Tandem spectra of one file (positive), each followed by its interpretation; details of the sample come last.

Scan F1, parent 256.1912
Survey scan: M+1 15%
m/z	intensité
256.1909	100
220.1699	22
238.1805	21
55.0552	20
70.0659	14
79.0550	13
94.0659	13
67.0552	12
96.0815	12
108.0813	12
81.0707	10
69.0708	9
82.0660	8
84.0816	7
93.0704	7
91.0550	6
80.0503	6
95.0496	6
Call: Ion C14H26NO3+, likely [M+H]+ of C14H25NO3; structure open. Estimated probability 0.82. RT = 176 s CE 60.
Peak assignments: 256.1909 precursor; 220.1699 C14H22NO+ loss of 2 H2O; 108.0813 C7H10N+ loss of C7H16O3; 96.0815 C6H10N+ loss of C8H16O3; 95.0496 C6H7O+ loss of C8H19NO2; 94.0659 C6H8N+ loss of C8H18O3; 93.0704 C7H9+ loss of C7H17NO3; 91.0550 C7H7+ loss of C7H19NO3; 84.0816 C5H10N+ loss of C9H16O3; 82.0660 C5H8N+ loss of C9H18O3; 81.0707 C6H9+ loss of C8H17NO3; 80.0503 C5H6N+ loss of C9H20O3; 79.0550 C6H7+ loss of C8H19NO3; 70.0659 C4H8N+ loss of C10H18O3; 69.0708 C5H9+ loss of C9H17NO3; 67.0552 C5H7+ loss of C9H19NO3; 55.0552 C4H7+

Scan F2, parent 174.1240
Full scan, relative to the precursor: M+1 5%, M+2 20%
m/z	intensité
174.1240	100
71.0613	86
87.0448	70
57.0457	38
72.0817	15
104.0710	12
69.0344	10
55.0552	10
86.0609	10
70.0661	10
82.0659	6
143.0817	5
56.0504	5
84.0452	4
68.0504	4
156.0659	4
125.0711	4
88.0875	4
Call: Ion C7H16N3O2+, likely [M+H]+ of C7H15N3O2; structure open. Class: Carboxylic acids and derivatives. Estimated probability 0.76. RT = 151 s CE 60.
Candidates for C7H15N3O2 [M+H]+, with the chance of each: CN=C(N)NC(C(=O)O)C(C)C (in silico): 5%; CN=C(NC)NCCCC(=O)O (in silico): 4%; NIO, CC(=N)NCCCC(N)C(=O)O: 4%; other: 87%
Peak assignments: 174.1240 precursor; 143.0817 C6H11N2O2+ loss of CH5N; 125.0711 C6H9N2O+ loss of CH7NO; 104.0710 C4H10NO2+ loss of C3H6N2; 88.0875 C3H10N3+ loss of C4H6O2; 87.0448 C4H7O2+ loss of C3H9N3; 86.0609 C4H8NO+ loss of C3H8N2O; 84.0452 C4H6NO+ loss of C3H10N2O; 82.0659 C5H8N+ loss of C2H8N2O2; 72.0817 C4H10N+ loss of C3H6N2O2; 71.0613 C3H7N2+ loss of C4H9NO2; 70.0661 C4H8N+ loss of C3H8N2O2; 69.0344 C4H5O+ loss of C3H11N3O; 68.0504 C4H6N+ loss of C3H10N2O2; 57.0457 C2H5N2+ loss of C5H11NO2; 56.0504 C3H6N+ loss of C4H10N2O2; 55.0552 C4H7+ loss of C3H9N3O2

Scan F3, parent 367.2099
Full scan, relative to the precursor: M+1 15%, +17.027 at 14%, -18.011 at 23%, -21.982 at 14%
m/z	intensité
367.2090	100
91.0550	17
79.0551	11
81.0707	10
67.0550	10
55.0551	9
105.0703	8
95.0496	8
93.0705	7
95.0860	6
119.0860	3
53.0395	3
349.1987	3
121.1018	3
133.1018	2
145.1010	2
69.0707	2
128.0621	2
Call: By mass alone: 133.1018 C10H13+, 121.1018 C9H13+, 119.0860 C9H11+, 105.0703 C8H9+, 95.0860 C7H11+, 95.0496 C6H7O+, 93.0705 C7H9+, 91.0550 C7H7+, 81.0707 C6H9+, 79.0551 C6H7+, 69.0707 C5H9+, 67.0550 C5H7+. Possible markers: 91.0550 (benzyl or tropylium). Candidate ion formulas, none certain: C18H32NaO6+ 0.32. RT = 223 s CE 60.

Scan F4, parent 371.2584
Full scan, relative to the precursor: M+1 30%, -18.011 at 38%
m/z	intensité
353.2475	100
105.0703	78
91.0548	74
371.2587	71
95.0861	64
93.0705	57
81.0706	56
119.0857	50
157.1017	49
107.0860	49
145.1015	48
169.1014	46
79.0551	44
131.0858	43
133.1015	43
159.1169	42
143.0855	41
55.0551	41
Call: The ion is C24H35O3+. Estimated probability 0.99. RT = 238 s CE 60.
Peak assignments: 371.2587 precursor; 169.1014 C13H13+; 159.1169 C12H15+; 157.1017 C12H13+; 145.1015 C11H13+; 143.0855 C11H11+; 133.1015 C10H13+; 131.0858 C10H11+; 119.0857 C9H11+; 107.0860 C8H11+; 105.0703 C8H9+; 95.0861 C7H11+; 93.0705 C7H9+; 91.0548 C7H7+; 81.0706 C6H9+; 79.0551 C6H7+; 55.0551 C4H7+

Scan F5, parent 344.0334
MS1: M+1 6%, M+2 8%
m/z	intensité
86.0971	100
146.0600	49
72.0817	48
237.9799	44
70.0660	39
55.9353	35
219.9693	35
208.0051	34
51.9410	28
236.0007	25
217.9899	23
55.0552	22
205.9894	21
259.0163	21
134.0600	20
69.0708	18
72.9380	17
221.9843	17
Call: By mass alone: 86.0971 C5H12N+, 72.0817 C4H10N+, 70.0660 C4H8N+, 69.0708 C5H9+. Possible markers: 86.0971 (leucine or isoleucine immonium), 70.0660 (proline immonium). RT = 187 s CE 60.

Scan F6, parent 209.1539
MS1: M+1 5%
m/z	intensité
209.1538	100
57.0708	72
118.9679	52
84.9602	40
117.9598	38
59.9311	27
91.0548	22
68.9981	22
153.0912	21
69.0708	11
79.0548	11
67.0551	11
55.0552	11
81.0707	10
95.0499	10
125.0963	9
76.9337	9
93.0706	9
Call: Best ion formula, uncertain: C13H21O2+. Estimated probability 0.67. RT = 271 s CE 60.
Peak assignments: 209.1538 precursor; 153.0912 C9H13O2+ loss of C4H8; 125.0963 C8H13O+ loss of C5H8O; 95.0499 C6H7O+ loss of C7H14O; 93.0706 C7H9+ loss of C6H12O2; 91.0548 C7H7+ loss of C6H14O2; 81.0707 C6H9+ loss of C7H12O2; 79.0548 C6H7+ loss of C7H14O2; 69.0708 C5H9+ loss of C8H12O2; 68.9981 C3HO2+ loss of C10H20; 67.0551 C5H7+ loss of C8H14O2; 57.0708 C4H9+ loss of C9H12O2; 55.0552 C4H7+ loss of C9H14O2

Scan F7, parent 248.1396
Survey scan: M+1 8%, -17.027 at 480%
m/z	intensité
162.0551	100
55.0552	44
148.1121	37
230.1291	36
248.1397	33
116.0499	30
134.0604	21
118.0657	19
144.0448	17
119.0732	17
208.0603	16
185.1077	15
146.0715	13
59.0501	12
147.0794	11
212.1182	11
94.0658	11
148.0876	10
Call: Tentatively Tetrahydroharman-3-carboxylic acid, CC1NC(C(=O)O)Cc2c1[nH]c1ccccc21 or a related isomer (C13H14N2O2, [M+NH4]+). Another ion of the same compound would help confirm this. Estimated probability 0.51. RT = 187 s CE 60.
Peak assignments: 248.1397 precursor; 185.1077 C12H13N2+ loss of CH5NO2; 162.0551 C9H8NO2+ loss of C4H10N2; 148.1121 C10H14N+ loss of C3H4N2O2; 148.0876 C8H10N3+ loss of C5H8O2; 147.0794 C8H9N3+•; 146.0715 C8H8N3+ loss of C5H10O2; 144.0448 C9H6NO+ loss of C4H12N2O; 134.0604 C8H8NO+ loss of C5H10N2O; 119.0732 C8H9N+•; 118.0657 C8H8N+ loss of C5H10N2O2; 116.0499 C8H6N+ loss of C5H12N2O2; 94.0658 C6H8N+ loss of C7H10N2O2; 59.0501 C3H7O+ loss of C10H11N3O; 55.0552 C4H7+ loss of C9H11N3O2

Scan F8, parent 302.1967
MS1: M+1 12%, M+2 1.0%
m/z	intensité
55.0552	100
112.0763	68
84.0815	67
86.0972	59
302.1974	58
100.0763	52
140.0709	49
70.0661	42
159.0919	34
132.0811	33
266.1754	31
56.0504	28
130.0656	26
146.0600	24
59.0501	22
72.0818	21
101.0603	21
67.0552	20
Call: Ion C15H28NO5+, likely [M+H]+ of C15H27NO5; structure open. Estimated probability 0.82. RT = 183 s CE 60.
Peak assignments: 302.1974 precursor; 146.0600 C9H8NO+ loss of C6H20O4; 140.0709 C7H10NO2+ loss of C8H18O3; 132.0811 C9H10N+ loss of C6H18O5; 130.0656 C9H8N+ loss of C6H20O5; 112.0763 C6H10NO+ loss of C9H18O4; 101.0603 C5H9O2+; 100.0763 C5H10NO+; 86.0972 C5H12N+; 84.0815 C5H10N+; 72.0818 C4H10N+; 70.0661 C4H8N+; 67.0552 C5H7+; 59.0501 C3H7O+; 56.0504 C3H6N+; 55.0552 C4H7+

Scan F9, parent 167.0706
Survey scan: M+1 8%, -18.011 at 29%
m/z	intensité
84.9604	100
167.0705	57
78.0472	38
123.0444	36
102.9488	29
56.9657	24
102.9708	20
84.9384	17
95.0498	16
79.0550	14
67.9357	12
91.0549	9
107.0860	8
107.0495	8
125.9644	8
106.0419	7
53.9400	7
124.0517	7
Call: Best ion formula, uncertain: C9H11O3+. Another ion of the same compound would help confirm this. Some main peaks are unassigned, so the spectrum may be mixed. RT = 223 s CE 60.

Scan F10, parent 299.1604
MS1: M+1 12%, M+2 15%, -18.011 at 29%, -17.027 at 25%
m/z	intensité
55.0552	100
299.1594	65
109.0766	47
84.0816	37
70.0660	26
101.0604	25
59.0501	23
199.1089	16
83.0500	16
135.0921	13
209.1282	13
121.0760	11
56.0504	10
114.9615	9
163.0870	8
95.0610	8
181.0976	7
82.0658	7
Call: By mass alone: 135.0921 C8H11N2+, 109.0766 C6H9N2+, 101.0604 C5H9O2+, 95.0610 C5H7N2+, 84.0816 C5H10N+, 83.0500 C5H7O+, 82.0658 C5H8N+, 70.0660 C4H8N+. Possible markers: 84.0816 (lysine or pipecolate immonium), 70.0660 (proline immonium). RT = 149 s CE 60.

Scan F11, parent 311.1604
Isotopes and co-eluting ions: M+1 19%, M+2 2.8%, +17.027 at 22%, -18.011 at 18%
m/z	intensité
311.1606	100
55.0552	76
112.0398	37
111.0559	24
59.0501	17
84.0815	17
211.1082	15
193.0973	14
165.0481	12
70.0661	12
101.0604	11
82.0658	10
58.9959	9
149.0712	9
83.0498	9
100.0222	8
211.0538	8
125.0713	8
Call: Ion C15H23N2O5+, likely [M+H]+ of C15H22N2O5; structure open. Estimated probability 0.77. RT = 172 s CE 60.
Candidates for C15H22N2O5 [M+H]+, with the chance of each: 5-[[3-(4-carboxybutoxy)-2-pyridinyl]amino]pentanoic acid, O=C(O)CCCCNc1ncccc1OCCCCC(=O)O: 33%; O=C(O)CCCCN(CCCCC(=O)O)c1ncccc1O (in silico): 4%; other: 63%
Peak assignments: 311.1606 precursor; 211.1082 C10H15N2O3+ loss of C5H8O2; 193.0973 C10H13N2O2+ loss of C5H10O3; 149.0712 C8H9N2O+ loss of C7H14O4; 125.0713 C6H9N2O+ loss of C9H14O4; 112.0398 C5H6NO2+ loss of C10H17NO3; 111.0559 C5H7N2O+; 101.0604 C5H9O2+; 84.0815 C5H10N+; 83.0498 C5H7O+; 82.0658 C5H8N+; 70.0661 C4H8N+; 59.0501 C3H7O+; 55.0552 C4H7+

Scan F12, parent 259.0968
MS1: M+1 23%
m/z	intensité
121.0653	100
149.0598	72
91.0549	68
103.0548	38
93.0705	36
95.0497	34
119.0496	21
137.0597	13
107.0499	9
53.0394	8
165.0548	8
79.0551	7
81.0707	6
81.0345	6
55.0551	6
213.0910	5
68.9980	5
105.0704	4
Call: Best ion formula, uncertain: C15H15O4+. This spectrum alone may not be enough to confirm it. Estimated probability 0.79. RT = 273 s CE 60.
Peak assignments: 165.0548 C9H9O3+ loss of C6H6O; 149.0598 C9H9O2+ loss of C6H6O2; 137.0597 C8H9O2+ loss of C7H6O2; 121.0653 C8H9O+ loss of C7H6O3; 119.0496 C8H7O+ loss of C7H8O3; 107.0499 C7H7O+ loss of C8H8O3; 105.0704 C8H9+ loss of C7H6O4; 103.0548 C8H7+ loss of C7H8O4; 95.0497 C6H7O+ loss of C9H8O3; 93.0705 C7H9+ loss of C8H6O4; 91.0549 C7H7+ loss of C8H8O4; 81.0707 C6H9+ loss of C9H6O4; 81.0345 C5H5O+ loss of C10H10O3; 79.0551 C6H7+ loss of C9H8O4; 68.9980 C3HO2+ loss of C12H14O2; 55.0551 C4H7+; 53.0394 C4H5+

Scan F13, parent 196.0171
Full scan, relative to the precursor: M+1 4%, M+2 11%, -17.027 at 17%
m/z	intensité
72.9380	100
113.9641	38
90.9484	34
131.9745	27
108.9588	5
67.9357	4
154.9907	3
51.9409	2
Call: Likely inorganic or metal-containing ion. Estimated probability 0.80. RT = 251 s CE 60.

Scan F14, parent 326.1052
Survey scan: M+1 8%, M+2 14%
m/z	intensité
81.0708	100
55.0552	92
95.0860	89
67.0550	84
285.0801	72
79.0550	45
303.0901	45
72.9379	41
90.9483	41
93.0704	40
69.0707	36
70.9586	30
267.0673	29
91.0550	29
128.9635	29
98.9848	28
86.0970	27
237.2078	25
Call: By mass alone: 95.0860 C7H11+, 93.0704 C7H9+, 91.0550 C7H7+, 86.0970 C5H12N+, 81.0708 C6H9+, 79.0550 C6H7+, 69.0707 C5H9+, 67.0550 C5H7+. Possible markers: 91.0550 (benzyl or tropylium), 86.0970 (leucine or isoleucine immonium). RT = 271 s CE 60.

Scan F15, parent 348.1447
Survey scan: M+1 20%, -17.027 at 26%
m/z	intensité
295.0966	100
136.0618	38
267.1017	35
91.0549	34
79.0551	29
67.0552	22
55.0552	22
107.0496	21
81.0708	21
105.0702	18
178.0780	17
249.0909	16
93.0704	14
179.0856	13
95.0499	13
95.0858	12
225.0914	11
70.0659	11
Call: The ion is C18H22NO6+. Estimated probability 0.91. RT = 214 s CE 60.
Peak assignments: 225.0914 C15H13O2+ loss of C3H9NO4; 179.0856 C14H11+ loss of C4H11NO6; 178.0780 C14H10+•; 107.0496 C7H7O+; 105.0702 C8H9+; 95.0858 C7H11+; 95.0499 C6H7O+; 93.0704 C7H9+; 91.0549 C7H7+; 81.0708 C6H9+; 79.0551 C6H7+; 67.0552 C5H7+; 55.0552 C4H7+

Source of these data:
Acquired on: Thermo Q Exactive Orbitrap
Run type: pooled QC
Sample metadata: chromatography: Reversed phase; ACQUITY UPLC HSS T3 (100 x 2.1mm, 1.8um); duration: 2 weeks; material: Feces
Data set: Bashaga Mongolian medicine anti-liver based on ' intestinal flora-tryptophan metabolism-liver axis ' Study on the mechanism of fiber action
